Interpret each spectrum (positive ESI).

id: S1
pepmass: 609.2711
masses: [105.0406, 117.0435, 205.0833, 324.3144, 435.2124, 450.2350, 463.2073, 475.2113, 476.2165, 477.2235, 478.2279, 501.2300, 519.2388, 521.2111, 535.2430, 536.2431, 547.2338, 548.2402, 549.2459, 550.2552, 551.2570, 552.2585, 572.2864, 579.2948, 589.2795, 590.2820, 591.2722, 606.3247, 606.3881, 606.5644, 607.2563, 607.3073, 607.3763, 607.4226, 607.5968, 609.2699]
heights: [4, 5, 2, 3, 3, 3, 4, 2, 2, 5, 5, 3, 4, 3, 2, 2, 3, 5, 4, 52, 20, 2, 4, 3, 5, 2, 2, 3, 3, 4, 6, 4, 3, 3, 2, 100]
Ion formula probably C35H37N4O6+. Eluted at 5.1 min.

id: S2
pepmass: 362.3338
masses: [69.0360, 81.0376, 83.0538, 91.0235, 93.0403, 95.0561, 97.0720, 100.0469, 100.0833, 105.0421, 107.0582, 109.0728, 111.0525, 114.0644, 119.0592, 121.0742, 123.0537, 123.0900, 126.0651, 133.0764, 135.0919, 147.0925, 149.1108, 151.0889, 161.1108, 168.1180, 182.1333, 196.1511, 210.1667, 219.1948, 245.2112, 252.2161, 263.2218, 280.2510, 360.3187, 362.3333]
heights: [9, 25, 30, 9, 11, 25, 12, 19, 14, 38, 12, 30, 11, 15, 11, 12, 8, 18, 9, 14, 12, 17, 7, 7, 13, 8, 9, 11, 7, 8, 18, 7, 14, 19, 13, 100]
Small ions: 135.0919 C8H11N2+, 133.0764 C8H9N2+. Eluted at 5.3 min.

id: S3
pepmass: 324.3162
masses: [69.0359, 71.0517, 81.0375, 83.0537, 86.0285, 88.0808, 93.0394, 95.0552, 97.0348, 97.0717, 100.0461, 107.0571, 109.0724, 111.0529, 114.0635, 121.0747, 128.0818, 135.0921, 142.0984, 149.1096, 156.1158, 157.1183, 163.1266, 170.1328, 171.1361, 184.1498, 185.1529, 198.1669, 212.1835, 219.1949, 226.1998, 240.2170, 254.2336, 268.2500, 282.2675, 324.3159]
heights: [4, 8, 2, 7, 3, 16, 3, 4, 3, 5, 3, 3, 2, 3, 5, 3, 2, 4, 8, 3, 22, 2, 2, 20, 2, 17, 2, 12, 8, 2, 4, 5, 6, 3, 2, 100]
Not annotated. Eluted at 5.2 min.

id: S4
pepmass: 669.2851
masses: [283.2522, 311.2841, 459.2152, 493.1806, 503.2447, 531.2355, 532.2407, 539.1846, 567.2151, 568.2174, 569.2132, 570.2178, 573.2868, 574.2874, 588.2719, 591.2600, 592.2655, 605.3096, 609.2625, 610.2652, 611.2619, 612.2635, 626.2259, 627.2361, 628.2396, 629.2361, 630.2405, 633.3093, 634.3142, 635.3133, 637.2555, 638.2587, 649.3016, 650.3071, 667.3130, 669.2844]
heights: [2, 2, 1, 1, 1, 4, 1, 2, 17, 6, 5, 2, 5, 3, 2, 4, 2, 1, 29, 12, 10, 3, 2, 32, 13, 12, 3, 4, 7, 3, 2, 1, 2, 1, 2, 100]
Mass differences fit C3H6 to 627.2361, C2H4O2 to 609.2625. Eluted at 5.3 min.

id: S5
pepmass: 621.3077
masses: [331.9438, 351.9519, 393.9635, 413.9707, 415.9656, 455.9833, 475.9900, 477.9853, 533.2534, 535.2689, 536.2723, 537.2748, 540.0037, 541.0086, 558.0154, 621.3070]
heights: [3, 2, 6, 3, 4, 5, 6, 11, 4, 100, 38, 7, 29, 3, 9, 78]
annotation: [null, null, null, null, null, null, null, null, null, "C33H35N4O3+", null, null, null, null, null, "C37H41N4O5+ precursor"]
Ion formula probably C37H41N4O5+. Another ion of the same compound would help confirm this. Eluted at 5.3 min.

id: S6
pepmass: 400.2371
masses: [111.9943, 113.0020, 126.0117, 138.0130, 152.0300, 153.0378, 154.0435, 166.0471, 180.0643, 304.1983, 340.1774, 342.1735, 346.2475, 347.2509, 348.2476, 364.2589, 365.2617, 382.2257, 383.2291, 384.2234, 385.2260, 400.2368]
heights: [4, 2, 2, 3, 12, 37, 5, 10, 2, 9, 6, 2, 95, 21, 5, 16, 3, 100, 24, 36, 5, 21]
Mass differences fit H2O to 382.2257, HCl to 364.2589. Eluted at 5.0 min.

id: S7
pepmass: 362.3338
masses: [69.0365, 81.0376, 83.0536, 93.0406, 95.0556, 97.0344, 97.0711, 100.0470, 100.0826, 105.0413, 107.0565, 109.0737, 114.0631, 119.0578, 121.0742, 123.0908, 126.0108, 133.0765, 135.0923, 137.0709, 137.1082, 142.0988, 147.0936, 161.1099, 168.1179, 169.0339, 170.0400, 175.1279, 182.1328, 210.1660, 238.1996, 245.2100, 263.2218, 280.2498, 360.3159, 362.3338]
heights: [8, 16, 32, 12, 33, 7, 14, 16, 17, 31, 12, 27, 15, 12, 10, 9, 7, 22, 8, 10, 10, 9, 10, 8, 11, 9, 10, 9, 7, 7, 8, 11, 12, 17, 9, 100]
Small ions: 137.0709 C7H9N2O+, 135.0923 C8H11N2+, 133.0765 C8H9N2+. Eluted at 5.3 min.

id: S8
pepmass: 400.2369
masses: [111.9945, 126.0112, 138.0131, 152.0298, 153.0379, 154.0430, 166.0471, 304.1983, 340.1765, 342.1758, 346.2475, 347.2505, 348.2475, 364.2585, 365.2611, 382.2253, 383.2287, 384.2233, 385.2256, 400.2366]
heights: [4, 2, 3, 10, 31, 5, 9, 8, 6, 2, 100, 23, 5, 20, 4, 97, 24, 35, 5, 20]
Mass differences fit H2O to 382.2253, HCl to 364.2585. Eluted at 5.0 min.

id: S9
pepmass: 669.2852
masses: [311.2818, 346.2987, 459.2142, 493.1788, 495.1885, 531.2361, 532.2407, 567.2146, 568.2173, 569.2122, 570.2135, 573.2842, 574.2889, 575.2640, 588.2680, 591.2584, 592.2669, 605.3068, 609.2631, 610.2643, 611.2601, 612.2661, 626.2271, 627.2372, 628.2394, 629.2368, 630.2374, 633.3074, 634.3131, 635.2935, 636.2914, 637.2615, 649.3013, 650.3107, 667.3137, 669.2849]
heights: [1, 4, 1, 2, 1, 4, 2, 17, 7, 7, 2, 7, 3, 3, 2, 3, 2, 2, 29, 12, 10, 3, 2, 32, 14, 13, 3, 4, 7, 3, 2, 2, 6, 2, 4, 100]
Mass differences fit HCl to 633.3074, C3H6 to 627.2372, C2H4O2 to 609.2631. Eluted at 5.2 min.

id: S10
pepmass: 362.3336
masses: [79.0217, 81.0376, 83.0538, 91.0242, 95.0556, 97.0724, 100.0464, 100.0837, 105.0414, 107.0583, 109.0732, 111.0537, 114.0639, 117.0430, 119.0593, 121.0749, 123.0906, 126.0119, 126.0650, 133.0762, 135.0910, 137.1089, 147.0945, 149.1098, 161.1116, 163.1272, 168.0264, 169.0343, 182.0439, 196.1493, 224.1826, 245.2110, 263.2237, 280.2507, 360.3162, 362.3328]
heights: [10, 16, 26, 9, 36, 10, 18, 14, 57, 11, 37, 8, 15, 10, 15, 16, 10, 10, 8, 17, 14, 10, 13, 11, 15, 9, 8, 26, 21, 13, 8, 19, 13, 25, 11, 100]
Small ions: 133.0762 C8H9N2+. Eluted at 5.3 min.

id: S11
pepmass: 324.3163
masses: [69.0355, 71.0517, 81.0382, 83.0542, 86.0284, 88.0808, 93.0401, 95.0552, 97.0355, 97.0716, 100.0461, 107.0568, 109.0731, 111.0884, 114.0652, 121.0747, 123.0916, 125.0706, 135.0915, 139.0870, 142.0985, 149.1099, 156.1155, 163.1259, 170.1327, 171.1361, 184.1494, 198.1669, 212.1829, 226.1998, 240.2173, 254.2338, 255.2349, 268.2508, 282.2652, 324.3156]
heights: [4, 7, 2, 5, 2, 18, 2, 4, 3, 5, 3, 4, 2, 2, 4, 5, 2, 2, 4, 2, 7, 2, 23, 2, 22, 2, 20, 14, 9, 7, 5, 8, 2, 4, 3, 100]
Small ions: 123.0916 C7H11N2+. Eluted at 5.1 min.

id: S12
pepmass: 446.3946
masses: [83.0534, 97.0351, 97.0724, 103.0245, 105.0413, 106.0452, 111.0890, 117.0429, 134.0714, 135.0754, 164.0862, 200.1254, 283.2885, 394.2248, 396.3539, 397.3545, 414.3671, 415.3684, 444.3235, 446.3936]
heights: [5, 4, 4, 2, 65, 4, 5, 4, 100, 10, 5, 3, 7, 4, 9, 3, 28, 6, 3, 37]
Mass differences fit CH4O to 414.3671. Small ions: 134.0714 C7H8N3+. Eluted at 4.9 min.

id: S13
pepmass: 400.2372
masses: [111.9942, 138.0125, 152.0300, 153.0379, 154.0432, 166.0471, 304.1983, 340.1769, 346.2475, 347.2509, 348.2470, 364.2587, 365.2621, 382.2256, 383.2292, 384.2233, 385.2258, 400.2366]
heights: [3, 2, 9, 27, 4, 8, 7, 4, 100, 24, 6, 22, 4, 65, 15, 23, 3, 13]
Mass differences fit H2O to 382.2256, HCl to 364.2587. Eluted at 5.0 min.

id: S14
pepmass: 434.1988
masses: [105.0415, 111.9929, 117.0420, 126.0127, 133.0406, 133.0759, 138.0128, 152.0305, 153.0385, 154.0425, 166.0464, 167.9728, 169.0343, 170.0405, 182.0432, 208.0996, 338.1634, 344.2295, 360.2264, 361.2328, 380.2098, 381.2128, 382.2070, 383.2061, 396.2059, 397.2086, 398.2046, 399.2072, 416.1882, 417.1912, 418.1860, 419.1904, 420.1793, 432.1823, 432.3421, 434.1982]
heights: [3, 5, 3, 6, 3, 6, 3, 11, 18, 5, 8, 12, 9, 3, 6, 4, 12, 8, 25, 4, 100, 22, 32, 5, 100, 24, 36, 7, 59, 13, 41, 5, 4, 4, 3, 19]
Mass differences fit H2O to 416.1882. Small ions: 133.0759 C8H9N2+. Eluted at 5.2 min.

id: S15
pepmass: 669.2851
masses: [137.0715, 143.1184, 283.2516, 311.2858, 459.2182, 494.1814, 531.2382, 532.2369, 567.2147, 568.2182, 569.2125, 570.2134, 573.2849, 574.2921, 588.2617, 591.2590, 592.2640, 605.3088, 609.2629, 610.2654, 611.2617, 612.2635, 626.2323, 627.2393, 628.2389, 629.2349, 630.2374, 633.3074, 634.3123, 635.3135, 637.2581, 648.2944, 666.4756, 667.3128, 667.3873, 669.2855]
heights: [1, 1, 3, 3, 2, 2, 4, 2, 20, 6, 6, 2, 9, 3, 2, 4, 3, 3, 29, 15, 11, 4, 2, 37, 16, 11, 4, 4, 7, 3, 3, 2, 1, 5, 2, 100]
Mass differences fit HCl to 633.3074, C2H4O2 to 609.2629. Eluted at 5.3 min.

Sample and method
Source: Moorena bouillonii
Mass spectrometer: impact HD
Extract: dichloromethane-methanol (2:1)
Shrimp association: shrimp
Material: cyanobacterial biomass
Latitude and longitude as deposited: 13.44 N, 144.63 E
Setting: Guam
Project: Moorena bouillonii extracts
